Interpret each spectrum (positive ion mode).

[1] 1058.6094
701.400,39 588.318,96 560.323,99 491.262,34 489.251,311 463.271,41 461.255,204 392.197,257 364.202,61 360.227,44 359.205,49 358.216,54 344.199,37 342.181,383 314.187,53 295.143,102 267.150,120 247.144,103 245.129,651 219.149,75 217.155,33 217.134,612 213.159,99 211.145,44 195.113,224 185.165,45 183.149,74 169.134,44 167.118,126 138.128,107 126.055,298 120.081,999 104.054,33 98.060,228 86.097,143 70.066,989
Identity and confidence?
C56H84N9O9S+; most likely C56H83N9O9S as [M+H]+. No structure assigned. Elutes at 5.6 min.
Structure candidates for C56H83N9O9S [M+H]+, most likely first: Cyclolinopeptide B, CCC(C)C1NC(=O)C(C(C)C)NC(=O)C(Cc2ccccc2)NC(=O)C(Cc2ccccc2)NC(=O)C2CCCN2C(=O)C2CCCN2C(=O)C(C(C)CC)NC(=O)C(CC(C)C)NC(=O)C(CCSC)NC1=O (0.28) | CCC(C)C1NC(=O)C(CCSC)NC(=O)C(C(C)CC)NC(=O)C(C(C)C)NC(=O)C(Cc2ccccc2)NC(=O)C(Cc2ccccc2)NC(=O)C2CCCN2C(=O)C2CCCN2C(=O)C(C(C)CC)NC1=O (0.04) | none of these (0.68)

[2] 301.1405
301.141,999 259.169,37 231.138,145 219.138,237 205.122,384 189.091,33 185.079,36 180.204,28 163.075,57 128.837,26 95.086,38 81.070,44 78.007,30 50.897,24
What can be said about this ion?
Tentative composition C16H22NaO4+. A better scan would help confirm this. Elutes at 5.7 min.

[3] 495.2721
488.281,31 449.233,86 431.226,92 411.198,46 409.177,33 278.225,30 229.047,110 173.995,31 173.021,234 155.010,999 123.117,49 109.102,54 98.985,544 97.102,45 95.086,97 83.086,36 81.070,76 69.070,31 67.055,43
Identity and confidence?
A weak lead: LPG 17:2, C23H43O9P, [M+H]+. Elutes at 5.7 min.

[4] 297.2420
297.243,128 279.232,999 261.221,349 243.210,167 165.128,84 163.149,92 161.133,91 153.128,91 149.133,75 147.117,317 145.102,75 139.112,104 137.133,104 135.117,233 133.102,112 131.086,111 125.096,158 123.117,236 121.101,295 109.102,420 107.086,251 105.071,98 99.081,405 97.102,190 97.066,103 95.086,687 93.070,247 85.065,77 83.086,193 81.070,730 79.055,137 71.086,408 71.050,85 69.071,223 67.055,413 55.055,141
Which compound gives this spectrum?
Mass differences fit H2O to 279.232, 2 H2O to 261.221, 3 H2O to 243.210. A weak lead: FA 18:1;O2, C18H34O4, [M+H-H2O]+. Elutes at 5.7 min.

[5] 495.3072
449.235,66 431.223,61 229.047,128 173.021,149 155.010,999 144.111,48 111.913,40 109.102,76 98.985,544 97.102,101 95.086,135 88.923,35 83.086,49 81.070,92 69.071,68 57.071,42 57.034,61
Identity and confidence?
C24H48O8P+; most likely C24H47O8P as [M+H]+. No structure assigned. Likely class: Glycerophospholipids. Elutes at 5.7 min.

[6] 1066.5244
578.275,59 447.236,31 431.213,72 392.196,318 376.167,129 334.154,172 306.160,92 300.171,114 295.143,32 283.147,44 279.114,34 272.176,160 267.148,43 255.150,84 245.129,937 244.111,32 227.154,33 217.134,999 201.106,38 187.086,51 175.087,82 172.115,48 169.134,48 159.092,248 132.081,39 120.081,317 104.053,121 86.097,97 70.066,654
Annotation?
Low-mass fragments fit 159.092 C10H11N2+, 120.081 C8H10N+, 70.066 C4H8N+. Possible markers: 159.092 (tryptophan immonium), 120.081 (phenylalanine immonium), 70.066 (proline immonium). Formula: undetermined. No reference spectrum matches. Elutes at 5.7 min.

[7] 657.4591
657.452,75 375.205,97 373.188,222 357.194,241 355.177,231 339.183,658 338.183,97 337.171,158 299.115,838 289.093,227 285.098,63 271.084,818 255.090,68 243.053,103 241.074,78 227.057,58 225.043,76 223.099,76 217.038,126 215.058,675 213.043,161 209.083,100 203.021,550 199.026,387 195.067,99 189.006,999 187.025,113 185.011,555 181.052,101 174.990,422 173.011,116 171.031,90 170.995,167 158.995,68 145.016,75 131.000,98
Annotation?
Candidate ion formulas, none certain: C35H66N2O7P+ (score 0.45, explains 93%). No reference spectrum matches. Elutes at 5.8 min.

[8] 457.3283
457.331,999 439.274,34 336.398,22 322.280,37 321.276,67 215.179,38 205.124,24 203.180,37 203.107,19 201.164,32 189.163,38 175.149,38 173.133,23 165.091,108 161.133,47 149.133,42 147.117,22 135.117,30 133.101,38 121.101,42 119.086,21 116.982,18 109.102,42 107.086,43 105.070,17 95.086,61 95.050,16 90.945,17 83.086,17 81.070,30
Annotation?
Tentative composition C27H46NaO4+. This ion alone may not settle the call. Elutes at 5.8 min.

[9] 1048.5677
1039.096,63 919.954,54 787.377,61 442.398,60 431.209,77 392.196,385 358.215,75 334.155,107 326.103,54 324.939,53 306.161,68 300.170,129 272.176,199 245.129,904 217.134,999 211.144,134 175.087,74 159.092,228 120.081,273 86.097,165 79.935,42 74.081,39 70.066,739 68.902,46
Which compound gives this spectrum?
Low-mass fragments fit 159.092 C10H11N2+, 120.081 C8H10N+, 70.066 C4H8N+. Possible markers: 159.092 (tryptophan immonium), 120.081 (phenylalanine immonium), 70.066 (proline immonium). Formula: undetermined. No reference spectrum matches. Elutes at 5.9 min.

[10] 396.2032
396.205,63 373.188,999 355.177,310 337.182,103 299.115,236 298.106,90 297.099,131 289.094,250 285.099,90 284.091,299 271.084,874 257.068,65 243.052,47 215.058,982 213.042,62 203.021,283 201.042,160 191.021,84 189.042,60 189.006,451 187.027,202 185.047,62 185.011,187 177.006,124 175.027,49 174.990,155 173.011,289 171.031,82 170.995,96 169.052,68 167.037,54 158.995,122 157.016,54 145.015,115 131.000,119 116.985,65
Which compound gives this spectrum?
Likely metal adduct ion. Elutes at 5.9 min.

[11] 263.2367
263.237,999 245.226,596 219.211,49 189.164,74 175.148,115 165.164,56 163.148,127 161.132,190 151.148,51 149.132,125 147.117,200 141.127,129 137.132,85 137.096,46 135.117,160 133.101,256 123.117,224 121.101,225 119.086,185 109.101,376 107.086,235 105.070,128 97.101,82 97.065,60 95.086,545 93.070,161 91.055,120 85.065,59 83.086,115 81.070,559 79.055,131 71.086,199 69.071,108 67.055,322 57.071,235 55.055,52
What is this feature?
Mass differences fit H2O to 245.226. Ion formula C18H31O+; adduct and structure open. Elutes at 5.9 min.

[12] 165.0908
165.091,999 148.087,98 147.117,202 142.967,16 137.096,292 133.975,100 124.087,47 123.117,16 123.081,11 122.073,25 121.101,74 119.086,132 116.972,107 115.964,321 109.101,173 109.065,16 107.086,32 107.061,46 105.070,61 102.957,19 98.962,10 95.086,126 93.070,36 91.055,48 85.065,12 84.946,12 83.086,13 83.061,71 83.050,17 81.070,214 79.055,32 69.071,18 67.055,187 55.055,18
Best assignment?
Mass differences fit CO to 137.096, CO2 to 121.101, CH2O2 to 119.086, C2H4O2 to 105.070. C10H13O2+; most likely C10H12O2 as [M+H]+. No structure assigned. Elutes at 5.9 min.
Structure candidates for C10H12O2 [M+H]+, most likely first: 2,4,6-trimethylbenzoic acid, Cc1cc(C)c(C(=O)O)c(C)c1 (0.07) | Duroquinone, CC1=C(C)C(=O)C(C)=C(C)C1=O (0.06) | none of these (0.87)

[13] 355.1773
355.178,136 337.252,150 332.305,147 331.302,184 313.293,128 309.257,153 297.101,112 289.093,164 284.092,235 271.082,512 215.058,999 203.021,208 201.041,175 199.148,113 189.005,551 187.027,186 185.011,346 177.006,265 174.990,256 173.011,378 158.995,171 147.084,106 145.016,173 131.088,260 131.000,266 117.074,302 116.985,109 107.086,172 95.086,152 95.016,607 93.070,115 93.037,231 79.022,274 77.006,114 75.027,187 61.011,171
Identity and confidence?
Low-mass fragments fit 107.086 C8H11+, 95.086 C7H11+, 93.070 C7H9+. Formula: undetermined. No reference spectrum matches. Elutes at 5.9 min.

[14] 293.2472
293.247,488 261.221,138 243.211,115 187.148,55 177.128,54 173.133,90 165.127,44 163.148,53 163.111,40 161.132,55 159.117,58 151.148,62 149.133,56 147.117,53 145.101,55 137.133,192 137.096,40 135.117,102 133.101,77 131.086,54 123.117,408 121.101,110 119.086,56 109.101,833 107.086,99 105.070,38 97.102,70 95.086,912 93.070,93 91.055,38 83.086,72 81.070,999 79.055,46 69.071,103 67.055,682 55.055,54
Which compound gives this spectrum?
Mass differences fit CH4O to 261.221. A weak lead: FA 18:3 methyl ester, C19H32O2, [M+H]+. Elutes at 6.0 min.

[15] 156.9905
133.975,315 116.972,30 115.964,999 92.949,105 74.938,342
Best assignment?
Likely inorganic or metal-containing ion. Elutes at 6.0 min.

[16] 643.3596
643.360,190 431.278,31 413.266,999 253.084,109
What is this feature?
C38H52NaO7+; most likely C38H52O7 as [M+Na]+. No structure assigned. Elutes at 6.0 min.

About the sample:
Species: Homo sapiens
Instrument: Q Exactive
Method: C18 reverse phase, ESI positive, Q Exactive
Clinical group: rheumatoid arthritis
Time: visit T3
Extract: methanol-water (1:1)
Treatment: anti-inflammatory diet
Material: feces
Project: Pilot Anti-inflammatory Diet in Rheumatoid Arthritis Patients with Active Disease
